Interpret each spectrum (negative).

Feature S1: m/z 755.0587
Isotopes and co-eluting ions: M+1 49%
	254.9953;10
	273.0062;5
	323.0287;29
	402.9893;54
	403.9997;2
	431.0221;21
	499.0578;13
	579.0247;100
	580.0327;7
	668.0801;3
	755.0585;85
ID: Best ion formula, uncertain: C21H29N2O24P2-. Class: Pyrimidine nucleotides. This scan alone may not settle the call. Estimated probability 0.89. Observed at 8.0 min.

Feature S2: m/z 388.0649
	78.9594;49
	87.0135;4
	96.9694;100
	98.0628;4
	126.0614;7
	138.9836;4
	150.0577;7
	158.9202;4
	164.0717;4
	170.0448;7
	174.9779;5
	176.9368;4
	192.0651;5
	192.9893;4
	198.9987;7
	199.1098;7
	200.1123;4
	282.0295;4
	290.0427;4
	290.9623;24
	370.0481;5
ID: Tentatively 5-N-Acetyl-9-O-phospho-neuraminic acid, CC(=O)NC1C(O)CC(O)(C(=O)O)OC1C(O)C(O)COP(=O)(O)O (C11H20NO12P, [M-H]-). Class: Organooxygen compounds. Estimated probability 0.64. Observed at 8.1 min.
Annotated peaks: m/z 78.9594 O3P-; m/z 96.9694 H2O4P-; m/z 170.0448 C7H8NO4-; m/z 192.0651 C10H10NO3-
Ranked candidates for C11H20NO12P [M-H]-: 5-N-Acetyl-9-O-phospho-neuraminic acid, CC(=O)NC1C(O)CC(O)(C(=O)O)OC1C(O)C(O)COP(=O)(O)O 64%; CC(=O)NC(C(O)CC(=O)C(=O)O)C(O)C(O)C(O)COP(=O)(O)O 14%; other 22%

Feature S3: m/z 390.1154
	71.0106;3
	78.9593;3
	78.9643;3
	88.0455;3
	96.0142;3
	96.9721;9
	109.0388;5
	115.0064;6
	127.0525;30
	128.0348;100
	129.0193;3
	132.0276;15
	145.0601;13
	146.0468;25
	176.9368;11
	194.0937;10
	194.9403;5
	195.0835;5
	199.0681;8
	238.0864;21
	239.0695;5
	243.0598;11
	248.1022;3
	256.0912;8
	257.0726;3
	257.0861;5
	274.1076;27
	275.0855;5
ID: Ion C14H20N3O10-, likely [M-H]- of C14H21N3O10; structure open. Estimated probability 0.92. Observed at 8.1 min.
Annotated peaks: m/z 127.0525 C5H7N2O2-; m/z 128.0348 C5H6NO3-; m/z 146.0468 C5H8NO4-; m/z 194.0937 C9H12N3O2-
Ranked candidates for C14H21N3O10 [M-H]-: Glu-Glu-Asp, NC(CCC(=O)O)C(=O)NC(CCC(=O)O)C(=O)NC(CC(=O)O)C(=O)O 20%; other 80%

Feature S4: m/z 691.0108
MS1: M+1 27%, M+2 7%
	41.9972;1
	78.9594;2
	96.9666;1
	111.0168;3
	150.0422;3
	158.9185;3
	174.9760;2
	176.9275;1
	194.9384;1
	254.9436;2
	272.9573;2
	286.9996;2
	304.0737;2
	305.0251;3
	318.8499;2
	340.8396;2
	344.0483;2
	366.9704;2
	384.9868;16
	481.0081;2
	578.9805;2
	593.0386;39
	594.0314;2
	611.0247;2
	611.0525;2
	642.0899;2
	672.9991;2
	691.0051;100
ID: Best ion formula, uncertain: C17H20F3N2O20P2-. Another ion of the same compound would help confirm this. Observed at 8.1 min.

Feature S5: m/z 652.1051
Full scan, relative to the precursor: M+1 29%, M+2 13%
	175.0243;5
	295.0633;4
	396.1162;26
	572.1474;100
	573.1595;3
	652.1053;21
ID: [M-H]- of C20H31NO21S; a weak lead is CC(=O)NC1C(OC2C(C(=O)O)OC(O)C(O)C2O)OC(CO)C(OS(=O)(=O)O)C1OC1OC(C(=O)O)C(O)C(O)C1O or something close to it. Estimated probability 0.52. Observed at 8.1 min.
Annotated peaks: m/z 175.0243 C6H7O6-; m/z 572.1474 C20H30NO18- (loss of SO3); m/z 652.1053 C20H30NO21S- (precursor)
Ranked candidates for C20H31NO21S [M-H]-: (GlcA)2 (GlcNAc)1 (S)1, CC(=O)NC1C(OC2C(C(=O)O)OC(O)C(O)C2O)OC(COS(=O)(=O)O)C(OC2OC(C(=O)O)C(O)C(O)C2O)C1O 9%; CC(=O)NC1C(OC2C(C(=O)O)OC(O)C(O)C2O)OC(CO)C(OS(=O)(=O)O)C1OC1OC(C(=O)O)C(O)C(O)C1O 9%; CC(=O)NC1C(OC2C(C(=O)O)OC(O)C(O)C2O)OC(CO)C(OC2OC(C(=O)O)C(O)C(O)C2OS(=O)(=O)O)C1O 7%; CC(=O)NC1C(OC2C(C(=O)O)OC(O)C(OS(=O)(=O)O)C2O)OC(CO)C(OC2OC(C(=O)O)C(O)C(O)C2O)C1O (in silico) 5%; other 70%

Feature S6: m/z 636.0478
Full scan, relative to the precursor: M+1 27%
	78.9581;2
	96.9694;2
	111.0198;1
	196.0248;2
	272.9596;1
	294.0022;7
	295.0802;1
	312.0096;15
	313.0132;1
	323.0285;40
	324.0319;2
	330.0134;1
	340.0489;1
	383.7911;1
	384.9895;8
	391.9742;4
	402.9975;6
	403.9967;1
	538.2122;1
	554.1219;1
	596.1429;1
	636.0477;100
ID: Best ion formula, uncertain: C17H24N3O19P2-. Class: Pyrimidine nucleotides. Estimated probability 0.82. Observed at 8.1 min.

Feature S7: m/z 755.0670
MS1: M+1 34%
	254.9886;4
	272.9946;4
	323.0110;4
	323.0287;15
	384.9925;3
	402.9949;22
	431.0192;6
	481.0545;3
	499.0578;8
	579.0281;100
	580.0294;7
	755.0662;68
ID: Ranked ion formulas (unconfirmed): C33H24O19P- (90% of fragment height). Observed at 8.0 min.

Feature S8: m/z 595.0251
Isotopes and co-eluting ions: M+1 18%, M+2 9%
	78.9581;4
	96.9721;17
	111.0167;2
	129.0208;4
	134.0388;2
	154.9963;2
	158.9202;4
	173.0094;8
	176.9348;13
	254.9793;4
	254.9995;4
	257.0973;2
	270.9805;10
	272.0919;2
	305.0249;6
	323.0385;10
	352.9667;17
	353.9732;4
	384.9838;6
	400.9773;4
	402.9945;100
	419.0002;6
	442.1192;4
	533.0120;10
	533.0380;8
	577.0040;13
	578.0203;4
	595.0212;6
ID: Best ion formula, uncertain: C15H21N2O19P2-. Another ion of the same compound would help confirm this. Estimated probability 0.67. Observed at 8.1 min.
Annotated peaks: m/z 78.9581 O3P-; m/z 173.0094 C6H5O6-; m/z 595.0212 C15H21N2O19P2- (precursor)

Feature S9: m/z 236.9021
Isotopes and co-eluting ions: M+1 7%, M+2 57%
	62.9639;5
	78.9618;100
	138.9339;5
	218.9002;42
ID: Reads as inorganic or metal-containing ion. Estimated probability 0.65. Observed at 8.1 min.

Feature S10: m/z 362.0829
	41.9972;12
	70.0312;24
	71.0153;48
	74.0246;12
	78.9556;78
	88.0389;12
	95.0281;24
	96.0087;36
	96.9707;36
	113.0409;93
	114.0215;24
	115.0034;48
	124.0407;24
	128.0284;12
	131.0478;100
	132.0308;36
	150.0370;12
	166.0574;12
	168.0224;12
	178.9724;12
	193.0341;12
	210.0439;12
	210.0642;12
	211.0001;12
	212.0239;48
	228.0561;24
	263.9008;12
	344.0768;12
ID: Ion C12H16N3O10-, likely [M-H]- of C12H17N3O10; structure open. Estimated probability 0.90. Observed at 8.2 min.
Annotated peaks: m/z 41.9972 CNO-; m/z 74.0246 C2H4NO2-; m/z 88.0389 C3H6NO2-; m/z 96.0087 C4H2NO2-; m/z 113.0409 C9H5-; m/z 115.0034 C4H3O4-; m/z 124.0407 C6H6NO2-; m/z 132.0308 C4H6NO4-; m/z 193.0341 C6H9O7-
Ranked candidates for C12H17N3O10 [M-H]-: Asp-Asp-Asp, NC(CC(=O)O)C(=O)NC(CC(=O)O)C(=O)NC(CC(=O)O)C(=O)O 46%; other 54%

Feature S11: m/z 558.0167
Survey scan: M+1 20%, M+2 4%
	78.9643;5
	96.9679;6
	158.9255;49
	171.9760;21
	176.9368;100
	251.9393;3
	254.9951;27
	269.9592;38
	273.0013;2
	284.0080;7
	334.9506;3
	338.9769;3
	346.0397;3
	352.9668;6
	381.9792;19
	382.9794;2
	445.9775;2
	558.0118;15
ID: Reads as inorganic or metal-containing ion. Estimated probability 0.80. Observed at 8.1 min.

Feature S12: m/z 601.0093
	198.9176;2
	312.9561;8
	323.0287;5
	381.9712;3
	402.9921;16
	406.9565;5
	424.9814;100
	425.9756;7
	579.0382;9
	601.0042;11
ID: Composition C15H20N2NaO18P2-; not identified further. Another ion of the same compound would help confirm this. Observed at 8.0 min.

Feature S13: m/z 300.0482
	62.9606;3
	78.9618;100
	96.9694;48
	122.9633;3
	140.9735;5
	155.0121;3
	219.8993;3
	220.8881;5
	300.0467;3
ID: Composition C8H15NO9P-; not identified further. This scan alone may not settle the call. Some main peaks are unassigned, so the spectrum may be mixed. Observed at 8.1 min.

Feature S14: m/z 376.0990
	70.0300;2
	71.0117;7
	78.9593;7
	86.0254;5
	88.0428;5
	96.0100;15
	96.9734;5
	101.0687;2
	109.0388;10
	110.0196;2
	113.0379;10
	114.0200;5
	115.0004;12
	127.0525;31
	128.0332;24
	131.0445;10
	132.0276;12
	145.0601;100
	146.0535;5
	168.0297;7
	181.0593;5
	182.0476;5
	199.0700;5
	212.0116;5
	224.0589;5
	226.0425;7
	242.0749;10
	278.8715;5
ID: Composition C13H18N3O10-; not identified further. This scan alone may not settle the call. Observed at 8.1 min.

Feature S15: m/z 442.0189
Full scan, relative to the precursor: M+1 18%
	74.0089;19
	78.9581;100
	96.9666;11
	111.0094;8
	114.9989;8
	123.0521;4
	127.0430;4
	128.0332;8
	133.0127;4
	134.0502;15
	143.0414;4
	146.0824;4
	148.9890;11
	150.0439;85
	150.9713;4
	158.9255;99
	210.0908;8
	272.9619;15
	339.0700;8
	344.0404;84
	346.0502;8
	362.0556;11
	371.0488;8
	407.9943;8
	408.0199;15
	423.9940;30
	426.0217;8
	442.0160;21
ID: [M-H]- of C10H15N5O11P2, probably Guanosine diphosphate, Nc1nc(=O)c2ncn(C3OC(COP(=O)(O)OP(=O)(O)O)C(O)C3O)c2[nH]1. Class: Purine nucleotides. Estimated probability 0.77. Observed at 8.1 min.
Annotated peaks: m/z 78.9581 O3P- metaphosphate; m/z 111.0094 C5H3O3-; m/z 344.0404 C10H11N5O7P- (piece *P(=O)(O)OCC1OC(n2cnc3c(=O)nc(N)[nH]c32)C(O)C1O); m/z 442.0160 C10H14N5O11P2- (precursor)
Ranked candidates for C10H15N5O11P2 [M-H]-: Guanosine diphosphate, Nc1nc(=O)c2ncn(C3OC(COP(=O)(O)OP(=O)(O)O)C(O)C3O)c2[nH]1 77%; other 23%

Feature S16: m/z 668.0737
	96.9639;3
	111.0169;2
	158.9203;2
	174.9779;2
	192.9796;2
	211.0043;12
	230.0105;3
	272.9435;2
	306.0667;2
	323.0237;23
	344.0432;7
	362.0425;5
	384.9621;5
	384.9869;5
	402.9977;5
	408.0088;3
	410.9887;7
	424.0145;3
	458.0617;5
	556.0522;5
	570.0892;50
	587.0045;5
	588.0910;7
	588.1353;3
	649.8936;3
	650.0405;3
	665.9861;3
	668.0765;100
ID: Ranked ion formulas (unconfirmed): C19H27NO23P- (86% of fragment height). Observed at 8.0 min.

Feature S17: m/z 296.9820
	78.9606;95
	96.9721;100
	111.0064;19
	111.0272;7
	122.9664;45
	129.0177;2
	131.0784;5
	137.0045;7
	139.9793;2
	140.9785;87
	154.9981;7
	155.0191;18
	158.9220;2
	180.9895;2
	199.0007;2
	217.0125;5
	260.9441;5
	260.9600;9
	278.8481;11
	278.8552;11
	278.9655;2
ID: Reads as inorganic or metal-containing ion. Estimated probability 0.80. Observed at 8.1 min.

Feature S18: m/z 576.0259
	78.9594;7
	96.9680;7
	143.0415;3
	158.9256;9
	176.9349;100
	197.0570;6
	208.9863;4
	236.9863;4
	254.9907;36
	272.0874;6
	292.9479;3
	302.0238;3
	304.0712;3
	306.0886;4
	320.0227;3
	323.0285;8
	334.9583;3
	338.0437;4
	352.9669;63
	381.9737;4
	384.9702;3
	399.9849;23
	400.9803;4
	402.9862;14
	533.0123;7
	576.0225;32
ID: Reads as inorganic or metal-containing ion. Estimated probability 0.80. Observed at 8.1 min.

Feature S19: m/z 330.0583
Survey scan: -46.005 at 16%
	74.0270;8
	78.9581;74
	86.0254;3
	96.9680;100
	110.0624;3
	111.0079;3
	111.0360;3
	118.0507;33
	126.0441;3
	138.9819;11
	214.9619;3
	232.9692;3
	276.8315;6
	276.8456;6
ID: Reads as inorganic or metal-containing ion. Estimated probability 0.80. Observed at 8.1 min.

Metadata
Species: Homo sapiens
Acquired on: ABI Sciex 6600 TripleTOF
Preparation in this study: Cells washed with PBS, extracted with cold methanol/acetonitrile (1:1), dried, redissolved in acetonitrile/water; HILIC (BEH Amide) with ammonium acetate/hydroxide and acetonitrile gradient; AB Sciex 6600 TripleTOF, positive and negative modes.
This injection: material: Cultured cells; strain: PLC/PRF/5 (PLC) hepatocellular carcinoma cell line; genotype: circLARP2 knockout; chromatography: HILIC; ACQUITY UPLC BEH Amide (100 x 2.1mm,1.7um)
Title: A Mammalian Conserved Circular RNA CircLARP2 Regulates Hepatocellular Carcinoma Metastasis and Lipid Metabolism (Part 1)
